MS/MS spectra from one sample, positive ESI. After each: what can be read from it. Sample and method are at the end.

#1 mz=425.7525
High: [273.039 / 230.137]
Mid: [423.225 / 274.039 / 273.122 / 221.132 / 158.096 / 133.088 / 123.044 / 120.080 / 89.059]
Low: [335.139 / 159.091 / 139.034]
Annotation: By mass alone: 158.096 C11H12N+, 120.080 C8H10N+, 89.059 C4H9O2+. Often a marker: 120.080 (phenylalanine immonium), 89.059 (polyethylene glycol unit); isomers are possible. Eluted at 4.2 min.

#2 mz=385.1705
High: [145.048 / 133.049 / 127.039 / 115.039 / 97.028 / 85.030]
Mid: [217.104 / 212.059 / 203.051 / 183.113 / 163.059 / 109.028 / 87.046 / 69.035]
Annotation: Ion formula probably C15H29O11+. Eluted at 0.5 min.
Assigned peaks: m/z 163.059 C6H11O5+; m/z 145.048 C6H9O4+; m/z 133.049 C5H9O4+; m/z 127.039 C6H7O3+; m/z 115.039 C5H7O3+; m/z 109.028 C6H5O2+; m/z 97.028 C5H5O2+

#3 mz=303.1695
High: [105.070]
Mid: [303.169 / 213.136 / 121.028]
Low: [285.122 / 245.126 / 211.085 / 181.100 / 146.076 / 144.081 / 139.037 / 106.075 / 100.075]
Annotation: Ion formula probably C17H23N2O3+. Eluted at 1.3 min.
Assigned peaks: m/z 303.169 C17H23N2O3+ (precursor); m/z 245.126 C14H17N2O2+ loss of C3H6O; m/z 144.081 C10H10N+ loss of C7H13NO3; m/z 121.028 C7H5O2+ loss of C10H18N2O; m/z 105.070 C8H9+ loss of C9H14N2O3; m/z 100.075 C5H10NO+

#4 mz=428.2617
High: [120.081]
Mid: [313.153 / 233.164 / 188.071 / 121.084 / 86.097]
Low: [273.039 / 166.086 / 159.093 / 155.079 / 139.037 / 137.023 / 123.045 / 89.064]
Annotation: By mass alone: 123.045 C7H7O2+, 120.081 C8H10N+, 86.097 C5H12N+. Often a marker: 120.081 (phenylalanine immonium), 86.097 (leucine or isoleucine immonium); isomers are possible. Eluted at 4.3 min.

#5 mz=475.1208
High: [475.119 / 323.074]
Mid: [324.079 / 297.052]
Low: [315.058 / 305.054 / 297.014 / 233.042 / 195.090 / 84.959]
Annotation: Likely formula C21H24O11 ([M+Na]+, ion C21H24NaO11+). Another ion of the same compound would help confirm this. Eluted at 2.3 min.
Assigned peaks: m/z 475.119 C21H24NaO11+ (precursor); m/z 233.042 C10H10NaO5+

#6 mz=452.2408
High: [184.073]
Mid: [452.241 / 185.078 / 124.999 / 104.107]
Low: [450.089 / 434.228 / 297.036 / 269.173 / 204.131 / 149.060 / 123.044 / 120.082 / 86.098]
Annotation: Tentatively the lipid LPC 12:2;O (C20H38NO8P, [M+H]+). Eluted at 4.5 min.
Assigned peaks: m/z 452.241 C20H39NO8P+ (precursor); m/z 184.073 C5H15NO4P+; m/z 124.999 C2H6O4P+; m/z 104.107 C5H14NO+

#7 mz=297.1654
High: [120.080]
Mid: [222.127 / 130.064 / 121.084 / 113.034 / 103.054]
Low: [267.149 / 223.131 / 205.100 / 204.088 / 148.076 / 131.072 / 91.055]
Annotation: By mass alone: 103.054 C8H7+. Eluted at 4.6 min.

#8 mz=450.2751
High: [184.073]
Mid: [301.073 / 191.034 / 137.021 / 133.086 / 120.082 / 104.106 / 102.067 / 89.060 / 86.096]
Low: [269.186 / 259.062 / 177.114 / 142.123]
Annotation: By mass alone: 142.123 C8H16NO+, 120.082 C8H10N+, 104.106 C5H14NO+, 89.060 C4H9O2+, 86.096 C5H12N+. Often a marker: 89.060 (polyethylene glycol unit); isomers are possible. Eluted at 4.3 min.

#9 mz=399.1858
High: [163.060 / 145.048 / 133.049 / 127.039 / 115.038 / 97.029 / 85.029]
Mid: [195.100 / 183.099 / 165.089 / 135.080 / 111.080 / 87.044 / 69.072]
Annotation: Ion formula probably C16H31O11+. Eluted at 0.6 min.
Assigned peaks: m/z 195.100 C11H15O3+; m/z 165.089 C10H13O2+; m/z 163.060 C6H11O5+; m/z 145.048 C6H9O4+; m/z 135.080 C9H11O+; m/z 133.049 C5H9O4+; m/z 127.039 C6H7O3+; m/z 115.038 C5H7O3+; m/z 111.080 C7H11O+; m/z 97.029 C5H5O2+; m/z 87.044 C4H7O2+; m/z 85.029 C4H5O2+

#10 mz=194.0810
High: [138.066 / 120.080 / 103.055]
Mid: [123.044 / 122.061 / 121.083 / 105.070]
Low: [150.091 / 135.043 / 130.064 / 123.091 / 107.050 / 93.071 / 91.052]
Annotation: [M+H]+ of C10H11NO3; best candidate, uncertain: N-Formyl-phenylalanine, O=CNC(Cc1ccccc1)C(=O)O. Eluted at 3.2 min.
Possible structures for C10H11NO3 [M+H]+ (probability): 0.64 N-Formyl-phenylalanine, O=CNC(Cc1ccccc1)C(=O)O; 0.03 (2-formamido-1-phenylethyl) formate, O=CNCC(OC=O)c1ccccc1; 0.33 other
Assigned peaks: m/z 150.091 C9H12NO+ loss of CO2; m/z 135.043 C8H7O2+ loss of C2H5NO; m/z 130.064 C9H8N+ loss of CH2O2 + H2O; m/z 123.044 C7H7O2+ loss of C3H5NO; m/z 122.061 C7H8NO+ loss of C3H4O2; m/z 120.080 C8H10N+ loss of C2H2O3; m/z 107.050 C7H7O+ loss of C3H5NO2; m/z 105.070 C8H9+ loss of C2H3NO3; m/z 103.055 C8H7+ loss of C2H5NO3; m/z 93.071 C7H9+ loss of C3H3NO3

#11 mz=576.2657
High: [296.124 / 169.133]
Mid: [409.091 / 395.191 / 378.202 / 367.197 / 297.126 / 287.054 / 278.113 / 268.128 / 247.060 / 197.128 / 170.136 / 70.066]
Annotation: Likely formula C27H37N5O9 ([M+H]+, ion C27H38N5O9+). Eluted at 3.4 min.
Possible structures for C27H37N5O9 [M+H]+ (probability): 0.11 CC(C)C(NC(=O)C1CCCN1C(=O)C(CO)NC(=O)C1CCC(=O)N1)C(=O)NC(Cc1ccc(O)cc1)C(=O)O (in silico); 0.89 other
Assigned peaks: m/z 395.191 C18H27N4O6+ loss of C9H11NO3; m/z 296.124 C13H18N3O5+; m/z 278.113 C13H16N3O4+; m/z 268.128 C12H18N3O4+; m/z 197.128 C10H17N2O2+; m/z 169.133 C9H17N2O+; m/z 70.066 C4H8N+

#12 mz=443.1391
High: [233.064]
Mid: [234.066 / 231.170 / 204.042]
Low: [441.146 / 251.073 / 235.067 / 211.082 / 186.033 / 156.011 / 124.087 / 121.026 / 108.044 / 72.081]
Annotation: Candidate ion formulas, none certain: C21H23N4O5S+, score 0.09. Eluted at 1.3 min.

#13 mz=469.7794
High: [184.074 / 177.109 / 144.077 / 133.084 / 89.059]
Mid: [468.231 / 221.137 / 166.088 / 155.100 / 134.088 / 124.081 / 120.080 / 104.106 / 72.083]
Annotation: By mass alone: 104.106 C5H14NO+, 89.059 C4H9O2+. Often a marker: 104.106 (choline), 89.059 (polyethylene glycol unit); isomers are possible. Eluted at 4.3 min.

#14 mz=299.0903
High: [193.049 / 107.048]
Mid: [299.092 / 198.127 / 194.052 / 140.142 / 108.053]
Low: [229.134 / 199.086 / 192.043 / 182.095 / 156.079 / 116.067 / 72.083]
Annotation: Ion formula probably C17H15O5+. Another ion of the same compound would help confirm this. Eluted at 4.2 min.
Assigned peaks: m/z 299.092 C17H15O5+ (precursor); m/z 193.049 C10H9O4+ loss of C7H6O; m/z 107.048 C7H7O+ loss of C10H8O4

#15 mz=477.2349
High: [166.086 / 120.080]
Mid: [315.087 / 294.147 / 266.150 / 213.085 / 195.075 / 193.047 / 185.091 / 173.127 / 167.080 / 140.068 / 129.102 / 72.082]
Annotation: By mass alone: 120.080 C8H10N+, 72.082 C4H10N+. Often a marker: 120.080 (phenylalanine immonium); isomers are possible. Eluted at 3.9 min.

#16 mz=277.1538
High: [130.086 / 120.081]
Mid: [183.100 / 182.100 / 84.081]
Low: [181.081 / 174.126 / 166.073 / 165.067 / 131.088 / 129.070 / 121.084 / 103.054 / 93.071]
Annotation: Likely formula C15H20N2O3 ([M+H]+, ion C15H21N2O3+). Likely class: Carboxylic acids and derivatives. Eluted at 4.5 min.
Possible structures for C15H20N2O3 [M+H]+ (probability): 0.06 NC(Cc1ccccc1)C(=O)N1CCCCC1C(=O)O; 0.05 CC1(C(=O)O)CCCN1C(=O)C(N)Cc1ccccc1; 0.04 CC(C(=O)O)N1C(=O)C(Cc2ccccc2)NC1(C)C; 0.85 other
Assigned peaks: m/z 183.100 C10H15O3+ loss of C5H6N2; m/z 174.126 C12H16N+ loss of C3H5NO3; m/z 165.067 C8H9N2O2+ loss of C7H12O; m/z 130.086 C6H12NO2+ loss of C9H9NO; m/z 120.081 C8H10N+ loss of C7H11NO3; m/z 103.054 C8H7+ loss of C7H14N2O3; m/z 84.081 C5H10N+ loss of C10H11NO3

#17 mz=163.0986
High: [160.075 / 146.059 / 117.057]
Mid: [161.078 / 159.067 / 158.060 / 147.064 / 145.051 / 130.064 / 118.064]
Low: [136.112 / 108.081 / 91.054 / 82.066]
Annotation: Losses from the precursor: C2H6O to 117.057. By mass alone: 108.081 C7H10N+, 91.054 C7H7+, 82.066 C5H8N+. Candidate ion formulas, none certain: C8H11N4+, score 0.15. Eluted at 3.3 min.

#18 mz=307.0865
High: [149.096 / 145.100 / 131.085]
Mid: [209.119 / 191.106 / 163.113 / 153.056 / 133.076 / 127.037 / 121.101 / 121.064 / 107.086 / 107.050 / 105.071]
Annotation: Likely formula C12H18O7S ([M+H]+, ion C12H19O7S+). Eluted at 2.7 min.
Possible structures for C12H18O7S [M+H]+ (probability): 0.30 Sulfo jasmonate, O=C(O)CC1CCC(=O)C1CC=CCCOS(=O)(=O)O; 0.13 CC(C=CCC1C(=O)CCC1CC(=O)O)OS(=O)(=O)O; 0.57 other
Assigned peaks: m/z 153.056 C5H13O3S+ loss of C7H6O4; m/z 149.096 C10H13O+ loss of C2H6O6S; m/z 145.100 C11H13+ loss of CH6O7S; m/z 131.085 C10H11+ loss of C2H8O7S; m/z 127.037 C6H7O3+ loss of C6H12O4S; m/z 121.101 C9H13+ loss of C3H6O7S; m/z 121.064 C8H9O+ loss of C4H10O6S; m/z 107.086 C8H11+; m/z 107.050 C7H7O+; m/z 105.071 C8H9+

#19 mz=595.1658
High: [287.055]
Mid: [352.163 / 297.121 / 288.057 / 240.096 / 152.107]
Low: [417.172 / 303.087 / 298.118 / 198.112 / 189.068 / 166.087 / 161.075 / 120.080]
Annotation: Ion formula probably C27H31O15+. Likely class: Flavonoids. Eluted at 3.9 min.
Assigned peaks: m/z 303.087 C16H15O6+; m/z 287.055 C15H11O6+

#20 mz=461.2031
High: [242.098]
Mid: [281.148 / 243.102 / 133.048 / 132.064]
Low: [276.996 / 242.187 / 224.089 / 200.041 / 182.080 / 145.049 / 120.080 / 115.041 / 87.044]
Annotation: By mass alone: 132.064 C5H10NO3+, 87.044 C4H7O2+. Candidate ion formulas, none certain: C22H29N4O7+, score 0.08. Eluted at 0.7 min.

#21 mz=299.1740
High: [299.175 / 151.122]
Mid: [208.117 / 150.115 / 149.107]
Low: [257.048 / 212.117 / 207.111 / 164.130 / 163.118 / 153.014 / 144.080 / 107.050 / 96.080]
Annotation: By mass alone: 144.080 C10H10N+, 96.080 C6H10N+. Candidate ion formulas, none certain: C18H23N2O2+, score 0.48. Eluted at 3.9 min.

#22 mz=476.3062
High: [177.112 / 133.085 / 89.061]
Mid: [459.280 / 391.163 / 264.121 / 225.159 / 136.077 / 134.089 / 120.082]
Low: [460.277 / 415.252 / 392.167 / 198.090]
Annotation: Likely decaethylene glycol, OCCOCCOCCOCCOCCOCCOCCOCCOCCOCCO (C20H42O11, [M+NH4]+). Eluted at 3.6 min.
Possible structures for C20H42O11 [M+NH4]+ (probability): 0.81 decaethylene glycol, OCCOCCOCCOCCOCCOCCOCCOCCOCCOCCO; 0.19 other
Assigned peaks: m/z 460.277 C19H42NO11+ loss of CH4; m/z 459.280 C20H43O11+ loss of NH3; m/z 415.252 C18H39O10+ (piece *OCCOCCOCCOCCOCCOCCOCCOCCOCCO); m/z 198.090 C13H12NO+; m/z 177.112 C8H17O4+ (piece *CCOCCOCCOCCO); m/z 133.085 C6H13O3+ (piece *CCOCCOCCO); m/z 89.061 C4H9O2+ (piece *CCOCCO)

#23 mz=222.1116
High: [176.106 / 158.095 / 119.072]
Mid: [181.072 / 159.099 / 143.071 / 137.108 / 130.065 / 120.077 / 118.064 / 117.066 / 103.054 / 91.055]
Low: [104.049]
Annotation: [M+H]+ of C12H15NO3; best candidate, uncertain: 2-(2-oxopropylamino)-3-phenylpropanoic acid, CC(=O)CNC(Cc1ccccc1)C(=O)O. Likely class: Carboxylic acids and derivatives. Eluted at 0.8 min.
Possible structures for C12H15NO3 [M+H]+ (probability): 0.61 2-(2-oxopropylamino)-3-phenylpropanoic acid, CC(=O)CNC(Cc1ccccc1)C(=O)O; 0.39 other
Assigned peaks: m/z 176.106 C11H14NO+ loss of CH2O2; m/z 158.095 C11H12N+ loss of CH2O2 + H2O; m/z 130.065 C9H8N+ loss of C3H8O3; m/z 118.064 C8H8N+ loss of C4H8O3; m/z 104.049 C7H6N+ loss of C5H10O3; m/z 103.054 C8H7+ loss of C4H9NO3; m/z 91.055 C7H7+ loss of C5H9NO3

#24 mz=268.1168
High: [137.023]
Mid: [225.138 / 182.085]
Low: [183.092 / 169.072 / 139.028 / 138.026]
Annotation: Ion formula probably C13H18NO5+. Eluted at 4.0 min.
Assigned peaks: m/z 137.023 C7H5O3+ loss of C6H13NO2

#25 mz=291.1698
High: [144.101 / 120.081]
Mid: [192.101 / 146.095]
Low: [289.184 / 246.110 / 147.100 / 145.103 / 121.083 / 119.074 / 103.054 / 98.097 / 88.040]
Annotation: Likely formula C16H22N2O3 ([M+H]+, ion C16H23N2O3+). Eluted at 4.2 min.
Assigned peaks: m/z 192.101 C11H14NO2+ loss of C5H9NO; m/z 146.095 C10H12N+ loss of C6H11NO3; m/z 144.101 C7H14NO2+ loss of C9H9NO; m/z 120.081 C8H10N+ loss of C8H13NO3; m/z 98.097 C6H12N+ loss of C10H11NO3; m/z 88.040 C3H6NO2+

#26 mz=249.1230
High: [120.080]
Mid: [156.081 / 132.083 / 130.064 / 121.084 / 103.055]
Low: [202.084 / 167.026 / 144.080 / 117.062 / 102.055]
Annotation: [M+H]+ of C13H16N2O3; best candidate, uncertain: 2-(azetidine-3-carbonylamino)-3-phenylpropanoic acid, O=C(NC(Cc1ccccc1)C(=O)O)C1CNC1. Likely class: Carboxylic acids and derivatives. Eluted at 1.5 min.
Possible structures for C13H16N2O3 [M+H]+ (probability): 0.65 2-(azetidine-3-carbonylamino)-3-phenylpropanoic acid, O=C(NC(Cc1ccccc1)C(=O)O)C1CNC1; 0.35 other
Assigned peaks: m/z 202.084 C12H12NO2+ loss of CH5NO; m/z 156.081 C11H10N+ loss of C2H7NO3; m/z 144.080 C10H10N+ loss of C3H7NO3; m/z 130.064 C9H8N+ loss of C4H9NO3; m/z 120.080 C8H10N+ loss of C5H7NO3; m/z 103.055 C8H7+ loss of C5H10N2O3; m/z 102.055 C4H8NO2+ loss of C9H9NO

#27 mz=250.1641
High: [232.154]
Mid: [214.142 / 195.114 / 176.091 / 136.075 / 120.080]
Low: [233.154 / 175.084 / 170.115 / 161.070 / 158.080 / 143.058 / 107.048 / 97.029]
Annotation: Likely formula C11H23NO5 ([M+H]+, ion C11H24NO5+). A better scan would help confirm this. Eluted at 0.5 min.
Assigned peaks: m/z 232.154 C11H22NO4+ loss of H2O; m/z 214.142 C11H20NO3+ loss of 2 H2O; m/z 176.091 C7H14NO4+ loss of C4H10O; m/z 136.075 C8H10NO+ loss of C3H14O4; m/z 120.080 C8H10N+ loss of C3H14O5; m/z 107.048 C7H7O+ loss of C4H17NO4; m/z 97.029 C5H5O2+ loss of C6H19NO3

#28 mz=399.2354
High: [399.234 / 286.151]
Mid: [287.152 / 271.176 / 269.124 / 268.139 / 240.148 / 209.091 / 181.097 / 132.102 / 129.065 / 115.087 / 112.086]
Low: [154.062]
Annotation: Likely formula C17H30N6O5 ([M+H]+, ion C17H31N6O5+). Eluted at 2.1 min.
Assigned peaks: m/z 399.234 C17H31N6O5+ (precursor); m/z 286.151 C11H20N5O4+ loss of C6H11NO; m/z 271.176 C12H23N4O3+ loss of C5H8N2O2; m/z 269.124 C11H17N4O4+ loss of C6H14N2O; m/z 268.139 C11H18N5O3+ loss of C6H13NO2; m/z 240.148 C15H18N3+ loss of C2H13N3O5; m/z 209.091 C10H13N2O3+ loss of C7H18N4O2; m/z 181.097 C9H13N2O2+; m/z 132.102 C6H14NO2+; m/z 129.065 C5H9N2O2+; m/z 115.087 C5H11N2O+; m/z 112.086 C5H10N3+

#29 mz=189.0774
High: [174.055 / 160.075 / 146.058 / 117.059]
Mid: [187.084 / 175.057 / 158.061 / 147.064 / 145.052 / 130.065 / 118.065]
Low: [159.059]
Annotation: By mass alone: 130.065 C9H8N+, 118.065 C8H8N+. Often a marker: 130.065 (indole methylene); isomers are possible. Candidate ion formulas, none certain: C9H9N4O+, score 0.49. Eluted at 3.4 min.

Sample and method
Source given for the study: food metagenome
Instrument: maXis
This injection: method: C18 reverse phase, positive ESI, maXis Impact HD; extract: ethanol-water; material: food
Data set: GFOP - Food - Plate1-26;28
Keywords: Food, Global FoodOmics, GFOP, Beverage
